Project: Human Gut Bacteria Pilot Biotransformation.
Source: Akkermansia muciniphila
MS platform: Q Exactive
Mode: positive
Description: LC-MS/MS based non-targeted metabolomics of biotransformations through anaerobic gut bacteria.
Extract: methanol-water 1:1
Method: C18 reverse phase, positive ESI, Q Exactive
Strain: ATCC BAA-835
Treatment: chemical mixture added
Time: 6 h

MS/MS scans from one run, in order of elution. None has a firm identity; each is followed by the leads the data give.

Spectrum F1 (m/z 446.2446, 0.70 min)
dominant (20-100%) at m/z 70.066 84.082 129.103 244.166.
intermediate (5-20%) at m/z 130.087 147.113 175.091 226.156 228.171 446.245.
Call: Ion C19H36N5O5S+, likely [M+H]+ of C19H35N5O5S; structure open. This scan alone may not settle the call. Confidence 0.75.
Peaks:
70.066 C4H8N+
84.082 C5H10N+
129.103 C6H13N2O+
130.087 C6H12NO2+
147.113 C6H15N2O2+
175.091 C7H15N2OS+
226.156 C11H20N3O2+
228.171 C11H22N3O2+
244.166 C11H22N3O3+
446.245 precursor

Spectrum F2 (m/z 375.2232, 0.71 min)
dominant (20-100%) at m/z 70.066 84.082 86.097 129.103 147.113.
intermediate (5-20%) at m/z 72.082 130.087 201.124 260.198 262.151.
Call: [M+H]+ of C16H30N4O6; a weak lead is aspartylisoleucyllysine, CCC(C)C(NC(=O)C(N)CC(=O)O)C(=O)NC(CCCCN)C(=O)O or something close to it. Confidence 0.51.
Peaks:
70.066 C4H8N+
72.082 C4H10N+
84.082 C5H10N+
86.097 C5H12N+
129.103 C6H13N2O+
130.087 C6H12NO2+
147.113 C6H15N2O2+
201.124 C9H17N2O3+
260.198 C12H26N3O3+

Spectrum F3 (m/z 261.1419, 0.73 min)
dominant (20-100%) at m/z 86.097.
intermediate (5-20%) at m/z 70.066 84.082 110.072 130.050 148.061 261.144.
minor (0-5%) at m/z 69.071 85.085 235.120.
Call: [M+H]+ of C11H20N2O5; a weak lead is Isoleucylglutamate, CCC(C)C(N)C(=O)NC(CCC(=O)O)C(=O)O or something close to it. Confidence 0.54.
Peaks:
70.066 C4H8N+
84.082 C5H10N+
86.097 C5H12N+
130.050 C5H8NO3+
148.061 C5H10NO4+
261.144 precursor

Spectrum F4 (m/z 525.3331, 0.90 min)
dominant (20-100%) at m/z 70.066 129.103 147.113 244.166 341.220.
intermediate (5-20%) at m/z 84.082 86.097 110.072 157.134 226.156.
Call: Candidate ion formulas, none certain: C31H45N2O5+ 0.16. Fragments with one fitting formula: 86.097 C5H12N+, 84.082 C5H10N+, 70.066 C4H8N+. Possible markers: 84.082 (lysine or pipecolate immonium), 70.066 (proline immonium).

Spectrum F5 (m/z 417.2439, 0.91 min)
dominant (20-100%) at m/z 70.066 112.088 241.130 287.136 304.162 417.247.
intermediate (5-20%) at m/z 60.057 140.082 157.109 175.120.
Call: [M+H]+ of C17H32N6O6; a weak lead is Arg-Glu-Ile, CCC(C)C(NC(=O)C(CCC(=O)O)NC(=O)C(N)CCCN=C(N)N)C(=O)O or something close to it. Likely class: Polypeptides. Confidence 0.52.
Ranked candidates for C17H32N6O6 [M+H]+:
Arg-Glu-Ile, CCC(C)C(NC(=O)C(CCC(=O)O)NC(=O)C(N)CCCN=C(N)N)C(=O)O, p=0.18
Arg-Glu-Leu, CC(C)CC(NC(=O)C(CCC(=O)O)NC(=O)C(N)CCCN=C(N)N)C(=O)O, p=0.11
something else, p=0.71
Peaks:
70.066 C4H8N+
112.088 C5H10N3+
140.082 C6H10N3O+
157.109 C6H13N4O+
175.120 C6H15N4O2+
241.130 C10H17N4O3+
287.136 C11H19N4O5+
304.162 C11H22N5O5+
417.247 precursor

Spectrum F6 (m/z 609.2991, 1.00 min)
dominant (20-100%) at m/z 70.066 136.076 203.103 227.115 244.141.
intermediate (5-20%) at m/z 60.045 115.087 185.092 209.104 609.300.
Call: Fragments with one fitting formula: 115.087 C5H11N2O+, 70.066 C4H8N+, 60.045 C2H6NO+. Possible markers: 70.066 (proline immonium).

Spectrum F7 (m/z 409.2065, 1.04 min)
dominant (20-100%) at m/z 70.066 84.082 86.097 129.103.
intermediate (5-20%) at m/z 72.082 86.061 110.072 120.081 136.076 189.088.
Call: [M+H]+ of C19H28N4O6; probably Asp-Lys-Phe, NCCCCC(NC(=O)C(N)CC(=O)O)C(=O)NC(Cc1ccccc1)C(=O)O or a near isomer. Confidence 0.74.
Ranked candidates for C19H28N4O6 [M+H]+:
Asp-Lys-Phe, NCCCCC(NC(=O)C(N)CC(=O)O)C(=O)NC(Cc1ccccc1)C(=O)O, p=0.74
something else, p=0.26
Peaks:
70.066 C4H8N+
72.082 C4H10N+
84.082 C5H10N+
86.061 C4H8NO+
86.097 C5H12N+
110.072 C5H8N3+
120.081 C8H10N+
129.103 C6H13N2O+
136.076 C8H10NO+
189.088 C7H13N2O4+

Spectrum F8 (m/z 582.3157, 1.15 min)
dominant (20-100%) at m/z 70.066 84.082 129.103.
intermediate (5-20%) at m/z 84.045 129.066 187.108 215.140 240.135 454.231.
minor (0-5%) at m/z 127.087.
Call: Fragments with one fitting formula: 84.082 C5H10N+, 84.045 C4H6NO+, 70.066 C4H8N+. Possible markers: 84.082 (lysine or pipecolate immonium), 70.066 (proline immonium).

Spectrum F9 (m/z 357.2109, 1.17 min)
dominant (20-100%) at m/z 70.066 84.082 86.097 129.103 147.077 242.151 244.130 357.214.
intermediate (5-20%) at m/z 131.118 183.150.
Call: [M+H]+ of C16H28N4O5; a weak lead is Ile-Pro-Gln, CCC(C)C(N)C(=O)N1CCCC1C(=O)NC(CCC(N)=O)C(=O)O or something close to it. Confidence 0.52.
Ranked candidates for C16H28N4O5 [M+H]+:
Leu-Pro-Gln, CC(C)CC(N)C(=O)N1CCCC1C(=O)NC(CCC(N)=O)C(=O)O, p=0.15
Ile-Pro-Gln, CCC(C)C(N)C(=O)N1CCCC1C(=O)NC(CCC(N)=O)C(=O)O, p=0.12
something else, p=0.73
Peaks:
70.066 C4H8N+
84.082 C5H10N+
86.097 C5H12N+
129.103 C6H13N2O+
131.118 C6H15N2O+
147.077 C5H11N2O3+
183.150 C10H19N2O+
242.151 C11H20N3O3+
244.130 C10H18N3O4+
357.214 precursor

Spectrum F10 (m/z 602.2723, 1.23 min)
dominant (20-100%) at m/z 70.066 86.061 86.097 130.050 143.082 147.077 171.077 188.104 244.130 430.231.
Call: Fragments with one fitting formula: 130.050 C5H8NO3+, 86.097 C5H12N+, 86.061 C4H8NO+, 70.066 C4H8N+. Possible markers: 86.097 (leucine or isoleucine immonium), 70.066 (proline immonium).

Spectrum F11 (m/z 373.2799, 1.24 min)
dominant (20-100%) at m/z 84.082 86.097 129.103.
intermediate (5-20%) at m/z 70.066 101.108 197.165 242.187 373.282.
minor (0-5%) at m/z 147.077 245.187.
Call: [M+H]+ of C18H36N4O4; a weak lead is Leu-Lys-Leu, CC(C)CC(N)C(=O)NC(CCCCN)C(=O)NC(CC(C)C)C(=O)O or something close to it. Confidence 0.52.
Peaks:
70.066 C4H8N+
84.082 C5H10N+
86.097 C5H12N+
101.108 C5H13N2+
129.103 C6H13N2O+
147.077 C5H11N2O3+
197.165 C11H21N2O+
242.187 C12H24N3O2+
373.282 precursor

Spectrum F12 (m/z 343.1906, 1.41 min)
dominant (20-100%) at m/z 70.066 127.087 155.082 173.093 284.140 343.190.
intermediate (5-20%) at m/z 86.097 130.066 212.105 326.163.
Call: Tentative composition C17H23N6O2+. This scan alone may not settle the call. Confidence 0.68.
Ranked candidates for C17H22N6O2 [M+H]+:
NC(N)=NCCCC1NC(=O)C(Cc2c[nH]c3ccccc23)NC1=O, p=0.20
something else, p=0.80
Peaks:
70.066 C4H8N+
86.097 C5H12N+
127.087 C6H11N2O+
130.066 C9H8N+
155.082 C7H11N2O2+
212.105 C12H12N4+•
284.140 C16H18N3O2+
326.163 C17H20N5O2+
343.190 precursor

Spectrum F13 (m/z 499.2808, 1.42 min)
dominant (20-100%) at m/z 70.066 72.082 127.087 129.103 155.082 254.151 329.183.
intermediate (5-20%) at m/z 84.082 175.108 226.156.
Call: Candidate ion formulas, none certain: C28H39N2O6+ 0.22. Fragments with one fitting formula: 84.082 C5H10N+, 72.082 C4H10N+, 70.066 C4H8N+. Possible markers: 70.066 (proline immonium).

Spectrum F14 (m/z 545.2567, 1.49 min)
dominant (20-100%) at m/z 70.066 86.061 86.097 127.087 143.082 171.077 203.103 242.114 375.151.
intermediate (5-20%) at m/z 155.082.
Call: Ion C22H37N6O10+, likely [M+H]+ of C22H36N6O10; structure open. This scan alone may not settle the call. Confidence 0.89.
Peaks:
70.066 C4H8N+
86.061 C4H8NO+
86.097 C5H12N+
127.087 C6H11N2O+
143.082 C6H11N2O2+
155.082 C7H11N2O2+
171.077 C7H11N2O3+
242.114 C10H16N3O4+

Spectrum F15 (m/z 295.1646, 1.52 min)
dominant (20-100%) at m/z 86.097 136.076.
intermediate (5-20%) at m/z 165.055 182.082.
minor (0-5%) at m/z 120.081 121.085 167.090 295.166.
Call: [M+H]+ of C15H22N2O4; a weak lead is H-Leu-Tyr-OH, CC(C)CC(N)C(=O)NC(Cc1ccc(O)cc1)C(=O)O or something close to it. Confidence 0.65.
Ranked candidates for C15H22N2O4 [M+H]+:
H-Leu-Tyr-OH, CC(C)CC(N)C(=O)NC(Cc1ccc(O)cc1)C(=O)O, p=0.65
Ile-Tyr, CCC(C)C(N)C(=O)NC(Cc1ccc(O)cc1)C(=O)O, p=0.11
something else, p=0.24
Peaks:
86.097 C5H12N+
136.076 C8H10NO+
165.055 C9H9O3+
182.082 C9H12NO3+
295.166 precursor

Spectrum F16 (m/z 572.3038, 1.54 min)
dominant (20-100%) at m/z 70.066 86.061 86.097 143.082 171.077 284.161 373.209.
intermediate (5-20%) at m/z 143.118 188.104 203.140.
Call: Tentative composition C24H42N7O9+. Another ion of the same compound would help confirm this. Confidence 0.88.
Peaks:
70.066 C4H8N+
86.061 C4H8NO+
86.097 C5H12N+
143.082 C6H11N2O2+
143.118 C7H15N2O+
171.077 C7H11N2O3+
188.104 C7H14N3O3+
203.140 C9H19N2O3+
373.209 C16H29N4O6+

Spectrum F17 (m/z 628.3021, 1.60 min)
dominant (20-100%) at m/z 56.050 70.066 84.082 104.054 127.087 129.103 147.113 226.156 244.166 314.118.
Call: Fragments with one fitting formula: 84.082 C5H10N+, 70.066 C4H8N+, 56.050 C3H6N+. Possible markers: 84.082 (lysine or pipecolate immonium), 70.066 (proline immonium).

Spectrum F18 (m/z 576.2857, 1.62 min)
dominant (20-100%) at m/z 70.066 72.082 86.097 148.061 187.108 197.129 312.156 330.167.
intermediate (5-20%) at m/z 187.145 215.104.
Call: Fragments with one fitting formula: 86.097 C5H12N+, 72.082 C4H10N+, 70.066 C4H8N+. Possible markers: 86.097 (leucine or isoleucine immonium), 70.066 (proline immonium).

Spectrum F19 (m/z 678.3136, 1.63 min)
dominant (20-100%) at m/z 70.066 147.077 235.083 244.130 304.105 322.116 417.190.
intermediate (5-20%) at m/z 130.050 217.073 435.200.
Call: Fragments with one fitting formula: 130.050 C5H8NO3+, 70.066 C4H8N+. Possible markers: 70.066 (proline immonium).

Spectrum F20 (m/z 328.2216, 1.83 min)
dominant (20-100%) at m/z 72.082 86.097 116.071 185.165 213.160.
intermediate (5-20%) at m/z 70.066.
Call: [M+H]+ of C16H29N3O4; a weak lead is Leu-Val-Pro, CC(C)CC(N)C(=O)NC(C(=O)N1CCCC1C(=O)O)C(C)C or something close to it. Confidence 0.52.
Ranked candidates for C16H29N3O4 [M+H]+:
Ile-Val-Pro, CCC(C)C(N)C(=O)NC(C(=O)N1CCCC1C(=O)O)C(C)C, p=0.10
Val-Ile-Pro, CCC(C)C(NC(=O)C(N)C(C)C)C(=O)N1CCCC1C(=O)O, p=0.08
Leu-Val-Pro, CC(C)CC(N)C(=O)NC(C(=O)N1CCCC1C(=O)O)C(C)C, p=0.06
Val-Leu-Pro, CC(C)CC(NC(=O)C(N)C(C)C)C(=O)N1CCCC1C(=O)O, p=0.04
something else, p=0.72
Peaks:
70.066 C4H8N+
72.082 C4H10N+
86.097 C5H12N+
116.071 C5H10NO2+
185.165 C10H21N2O+
213.160 C11H21N2O2+

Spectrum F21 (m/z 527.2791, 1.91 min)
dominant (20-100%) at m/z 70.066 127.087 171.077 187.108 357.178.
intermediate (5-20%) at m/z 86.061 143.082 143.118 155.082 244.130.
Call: Ion C23H39N6O8+, likely [M+H]+ of C23H38N6O8; structure open. Confidence 0.87.
Peaks:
70.066 C4H8N+
86.061 C4H8NO+
127.087 C6H11N2O+
143.082 C6H11N2O2+
143.118 C7H15N2O+
155.082 C7H11N2O2+
171.077 C7H11N2O3+
187.108 C8H15N2O3+
244.130 C10H18N3O4+
357.178 C15H25N4O6+

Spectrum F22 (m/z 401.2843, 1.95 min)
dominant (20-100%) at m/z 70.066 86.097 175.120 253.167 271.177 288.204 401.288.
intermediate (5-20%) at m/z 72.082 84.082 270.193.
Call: [M+H]+ of C18H36N6O4; a weak lead is Ile-Arg-Leu, CCC(C)C(N)C(=O)NC(CCCN=C(N)N)C(=O)NC(CC(C)C)C(=O)O or something close to it. Confidence 0.53.
Peaks:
70.066 C4H8N+
72.082 C4H10N+
84.082 C5H10N+
86.097 C5H12N+
175.120 C6H15N4O2+
253.167 C12H21N4O2+
270.193 C12H24N5O2+
271.177 C12H23N4O3+
288.204 C12H26N5O3+
401.288 precursor

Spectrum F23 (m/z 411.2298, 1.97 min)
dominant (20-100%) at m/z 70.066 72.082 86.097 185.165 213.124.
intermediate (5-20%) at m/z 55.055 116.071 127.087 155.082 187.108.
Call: Candidate ion formulas, none certain: C24H31N2O4+ 0.15. Fragments with one fitting formula: 116.071 C5H10NO2+, 86.097 C5H12N+, 72.082 C4H10N+, 70.066 C4H8N+, 55.055 C4H7+. Possible markers: 86.097 (leucine or isoleucine immonium), 70.066 (proline immonium).

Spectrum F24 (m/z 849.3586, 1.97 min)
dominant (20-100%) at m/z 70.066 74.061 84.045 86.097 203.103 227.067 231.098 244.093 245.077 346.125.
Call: Fragments with one fitting formula: 86.097 C5H12N+, 84.045 C4H6NO+, 74.061 C3H8NO+, 70.066 C4H8N+. Possible markers: 86.097 (leucine or isoleucine immonium), 84.045 (glutamate or glutamine fragment), 70.066 (proline immonium).

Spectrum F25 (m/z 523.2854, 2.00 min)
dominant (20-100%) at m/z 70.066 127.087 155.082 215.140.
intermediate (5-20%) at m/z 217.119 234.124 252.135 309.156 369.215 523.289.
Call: Ion C24H39N6O7+, likely [M+H]+ of C24H38N6O7; structure open. Likely class: Polypeptides. This scan alone may not settle the call. Confidence 0.88.
Ranked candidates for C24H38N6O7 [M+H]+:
CC(C)C(NC(=O)C1CCCN1C(=O)CNC(=O)C1CCCN1C(=O)C1CCCN1C(=O)CN)C(=O)O (in silico), p=0.15
something else, p=0.85
Peaks:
70.066 C4H8N+
127.087 C6H11N2O+
155.082 C7H11N2O2+
215.140 C10H19N2O3+
234.124 C12H16N3O2+
252.135 C12H18N3O3+
309.156 C14H21N4O4+
369.215 C17H29N4O5+
523.289 precursor

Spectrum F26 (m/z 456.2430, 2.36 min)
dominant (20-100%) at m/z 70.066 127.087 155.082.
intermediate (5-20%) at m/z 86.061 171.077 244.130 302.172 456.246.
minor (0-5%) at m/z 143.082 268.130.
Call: Ion C20H34N5O7+, likely [M+H]+ of C20H33N5O7; structure open. This scan alone may not settle the call. Confidence 0.89.
Ranked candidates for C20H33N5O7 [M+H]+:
CC(C)CC(NC(=O)CNC(=O)C1CC(O)CN1C(=O)C1CCCN1C(=O)CN)C(=O)O (in silico), p=0.08
CCC(C)C(NC(=O)CNC(=O)C1CC(O)CN1C(=O)C1CCCN1C(=O)CN)C(=O)O (in silico), p=0.03
something else, p=0.89
Peaks:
70.066 C4H8N+
86.061 C4H8NO+
127.087 C6H11N2O+
155.082 C7H11N2O2+
171.077 C7H11N2O3+
244.130 C10H18N3O4+
302.172 C13H24N3O5+
456.246 precursor

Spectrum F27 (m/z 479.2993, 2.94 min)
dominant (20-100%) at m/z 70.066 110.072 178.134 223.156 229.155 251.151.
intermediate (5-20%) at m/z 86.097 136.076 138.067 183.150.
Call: Ion C23H39N6O5+, likely [M+H]+ of C23H38N6O5; structure open. This scan alone may not settle the call. Confidence 0.92.
Ranked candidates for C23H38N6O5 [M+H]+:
CC(C)CC(NC(=O)C1CCCN1C(=O)C(CC(C)C)NC(=O)C(N)Cc1cnc[nH]1)C(=O)O (in silico), p=0.08
CCC(C)C(NC(=O)C1CCCN1C(=O)C(NC(=O)C(N)Cc1cnc[nH]1)C(C)CC)C(=O)O (in silico), p=0.03
CCC(C)C(NC(=O)C1CCCN1C(=O)C(CC(C)C)NC(=O)C(N)Cc1cnc[nH]1)C(=O)O (in silico), p=0.03
something else, p=0.86
Peaks:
70.066 C4H8N+
86.097 C5H12N+
110.072 C5H8N3+
136.076 C8H10NO+
138.067 C6H8N3O+
178.134 C10H16N3+
183.150 C10H19N2O+
229.155 C11H21N2O3+
251.151 C12H19N4O2+

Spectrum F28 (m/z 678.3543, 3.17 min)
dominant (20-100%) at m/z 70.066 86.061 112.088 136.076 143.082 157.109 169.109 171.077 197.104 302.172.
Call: Tentative composition C30H48N9O9+. Confidence 0.69.
Ranked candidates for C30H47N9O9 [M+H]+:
CC(C)CC(NC(=O)CNC(=O)C1CC(O)CN1C(=O)C(Cc1ccc(O)cc1)NC(=O)CNC(=O)C(N)CCCNC(=N)N)C(=O)O (in silico), p=0.11
something else, p=0.89
Peaks:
70.066 C4H8N+
86.061 C4H8NO+
112.088 C5H10N3+
136.076 C8H10NO+
143.082 C6H11N2O2+
157.109 C6H13N4O+
169.109 C7H13N4O+
171.077 C7H11N2O3+

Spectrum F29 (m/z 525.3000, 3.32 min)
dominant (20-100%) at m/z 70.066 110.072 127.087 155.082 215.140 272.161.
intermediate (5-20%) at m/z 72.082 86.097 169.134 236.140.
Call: Tentative composition C24H41N6O7+. Confidence 0.72.
Peaks:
70.066 C4H8N+
72.082 C4H10N+
86.097 C5H12N+
110.072 C5H8N3+
127.087 C6H11N2O+
155.082 C7H11N2O2+
169.134 C9H17N2O+
215.140 C10H19N2O3+
236.140 C12H18N3O2+
272.161 C12H22N3O4+

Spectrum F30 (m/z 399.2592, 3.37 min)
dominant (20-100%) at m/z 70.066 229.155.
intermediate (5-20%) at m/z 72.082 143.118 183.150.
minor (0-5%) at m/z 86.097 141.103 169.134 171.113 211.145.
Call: [M+H]+ of C19H34N4O5; a weak lead is CCC(C)C(NC(=O)C1CCCN1C(=O)C(NC(=O)C(C)N)C(C)C)C(=O)O or something close to it. Confidence 0.52.
Ranked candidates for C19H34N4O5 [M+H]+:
CCC(C)C(NC(=O)C1CCCN1C(=O)C(NC(=O)C(C)N)C(C)C)C(=O)O, p=0.36
CC(C)CC(NC(=O)C1CCCN1C(=O)C(NC(=O)C(C)N)C(C)C)C(=O)O (in silico), p=0.03
something else, p=0.61
Peaks:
70.066 C4H8N+
72.082 C4H10N+
143.118 C7H15N2O+
183.150 C10H19N2O+
229.155 C11H21N2O3+
